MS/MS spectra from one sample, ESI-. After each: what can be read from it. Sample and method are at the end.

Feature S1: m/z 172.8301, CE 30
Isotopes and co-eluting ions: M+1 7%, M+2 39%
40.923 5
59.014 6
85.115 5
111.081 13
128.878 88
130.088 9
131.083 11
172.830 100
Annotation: Unassigned. Elutes at 32 s.

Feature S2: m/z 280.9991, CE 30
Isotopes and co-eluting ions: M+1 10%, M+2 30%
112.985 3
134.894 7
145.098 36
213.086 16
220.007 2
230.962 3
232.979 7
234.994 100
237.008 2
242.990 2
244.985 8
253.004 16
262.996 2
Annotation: Losses from the precursor: CO to 253.004, CH2O2 to 234.994. Elutes at 32 s.

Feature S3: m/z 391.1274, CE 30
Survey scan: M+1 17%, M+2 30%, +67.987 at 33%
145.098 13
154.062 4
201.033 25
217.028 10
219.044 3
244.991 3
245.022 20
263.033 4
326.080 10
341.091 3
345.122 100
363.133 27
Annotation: Losses from the precursor: CO to 363.133, CH2O2 to 345.122. Elutes at 32 s.

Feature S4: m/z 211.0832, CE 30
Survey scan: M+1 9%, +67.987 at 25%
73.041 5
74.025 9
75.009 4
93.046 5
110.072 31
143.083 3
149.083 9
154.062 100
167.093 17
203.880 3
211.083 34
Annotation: [M-H]- of C8H12N4O3; probably Gly-his, NCC(=O)NC(Cc1cnc[nH]1)C(=O)O or a near isomer. Likely class: Carboxylic acids and derivatives. Elutes at 33 s.
Peaks: 73.041 = C2H5N2O- | 74.025 = C2H4NO2- | 93.046 = C5H5N2- | 110.072 = C5H8N3- | 149.083 = C7H9N4- loss of CH2O3 | 154.062 = C6H8N3O2- loss of C2H3NO | 167.093 = C7H11N4O- loss of CO2 | 211.083 = C8H11N4O3- precursor
Chance of each structure for C8H12N4O3 [M-H]-: 75% Gly-his, NCC(=O)NC(Cc1cnc[nH]1)C(=O)O | 25% other

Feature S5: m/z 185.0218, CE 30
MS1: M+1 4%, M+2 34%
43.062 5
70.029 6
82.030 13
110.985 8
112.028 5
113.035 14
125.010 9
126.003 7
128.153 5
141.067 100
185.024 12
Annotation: Unknown. Elutes at 38 s.

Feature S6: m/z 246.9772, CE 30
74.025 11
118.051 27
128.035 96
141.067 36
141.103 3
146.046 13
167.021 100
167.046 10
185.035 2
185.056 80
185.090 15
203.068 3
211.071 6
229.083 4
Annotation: Losses from the precursor: SO3 to 167.021. The spectrum may be mixed. Elutes at 41 s.

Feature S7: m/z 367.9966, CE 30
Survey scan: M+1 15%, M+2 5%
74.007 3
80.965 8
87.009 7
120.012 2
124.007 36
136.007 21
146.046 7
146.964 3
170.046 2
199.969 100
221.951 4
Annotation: Unknown. Elutes at 42 s.

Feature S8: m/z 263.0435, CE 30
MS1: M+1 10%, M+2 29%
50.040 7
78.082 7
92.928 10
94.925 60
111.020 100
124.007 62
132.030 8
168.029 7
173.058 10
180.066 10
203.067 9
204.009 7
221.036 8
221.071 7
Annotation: [M+Cl]- of C9H12N2O5; best candidate, uncertain: deoxyuridine, O=c1ccn(C2CC(O)C(CO)O2)c(=O)[nH]1. Elutes at 43 s.

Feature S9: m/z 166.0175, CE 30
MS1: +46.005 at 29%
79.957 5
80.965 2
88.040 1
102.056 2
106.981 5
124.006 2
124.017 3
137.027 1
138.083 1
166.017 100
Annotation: Losses from the precursor: C2H2O to 124.006. Elutes at 48 s.

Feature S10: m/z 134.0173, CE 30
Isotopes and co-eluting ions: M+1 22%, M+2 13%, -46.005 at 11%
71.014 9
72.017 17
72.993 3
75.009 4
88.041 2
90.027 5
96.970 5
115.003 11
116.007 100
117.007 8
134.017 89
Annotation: Composition C4H5O5-; not identified further. The selected precursor is its M+1 isotope peak. Elutes at 53 s.

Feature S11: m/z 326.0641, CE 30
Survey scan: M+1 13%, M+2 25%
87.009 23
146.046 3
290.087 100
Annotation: Likely formula C11H17NO8 ([M+Cl]-, ion C11H17ClNO8-). Elutes at 53 s.
Peaks: 87.009 = C3H3O3- | 290.087 = C11H16NO8- loss of HCl
Chance of each structure for C11H17NO8 [M+Cl]-: 47% 5-N-Acetyl-2-deoxy-2,3-didehydro-neuraminic acid, CC(=O)NC1C(O)C=C(C(=O)O)OC1C(O)C(O)CO | 13% N-acetyl-2,7-anhydro-alpha-neuraminic acid, CC(=O)NC1C(O)CC2(C(=O)O)OC(C(O)CO)C1O2 | 7% CC(=O)NC1C2CC(O)(C(=O)O)OC1C(O)C(CO)O2 | 4% CC(=O)NC1C(O)CC2(O)OC1C(C(O)CO)OC2=O | 29% other

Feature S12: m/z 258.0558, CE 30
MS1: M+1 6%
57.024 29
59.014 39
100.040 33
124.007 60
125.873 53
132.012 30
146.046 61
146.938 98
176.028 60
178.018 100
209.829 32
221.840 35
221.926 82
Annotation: Composition C8H15ClNO6-; not identified further. The selected precursor is its M+2 isotope peak. Elutes at 55 s.

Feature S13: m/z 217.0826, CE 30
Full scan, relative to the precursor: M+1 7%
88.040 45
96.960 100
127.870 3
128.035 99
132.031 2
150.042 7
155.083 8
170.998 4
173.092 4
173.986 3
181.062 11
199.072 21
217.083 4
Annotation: Composition C8H13N2O5-; not identified further. Likely class: Carboxylic acids and derivatives. Elutes at 55 s.
Peaks: 88.040 = C3H6NO2- | 128.035 = C5H6NO3- loss of C3H7NO2 | 155.083 = C7H11N2O2- loss of CH2O3 | 181.062 = C8H9N2O3- loss of 2 H2O | 199.072 = C8H11N2O4- loss of H2O | 217.083 = C8H13N2O5- precursor

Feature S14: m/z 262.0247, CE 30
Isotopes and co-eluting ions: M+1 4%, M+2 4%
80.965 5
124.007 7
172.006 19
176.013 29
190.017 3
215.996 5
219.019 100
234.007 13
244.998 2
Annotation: Losses from the precursor: HNCO to 219.019. Ranked ion formulas (unconfirmed): C5H14NO7P2- 0.17. Elutes at 56 s.

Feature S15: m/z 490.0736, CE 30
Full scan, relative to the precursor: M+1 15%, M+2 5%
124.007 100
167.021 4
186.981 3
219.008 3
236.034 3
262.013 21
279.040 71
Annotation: Ranked ion formulas (unconfirmed): C21H20N3O7S2- 0.22. Elutes at 57 s.

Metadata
Sample origin: Mus musculus
Acquired on: Thermo Orbitrap Exploris 120
Preparation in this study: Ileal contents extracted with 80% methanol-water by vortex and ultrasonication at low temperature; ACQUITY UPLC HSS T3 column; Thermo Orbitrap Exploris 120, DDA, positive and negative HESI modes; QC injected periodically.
Time: 8 weeks
Extract: 80% methanol-water
Material: ileal contents
Treatment: sodium fluoride (gavage)
Dose: 12 mg/kg
Strain: C57BL/6J
Study: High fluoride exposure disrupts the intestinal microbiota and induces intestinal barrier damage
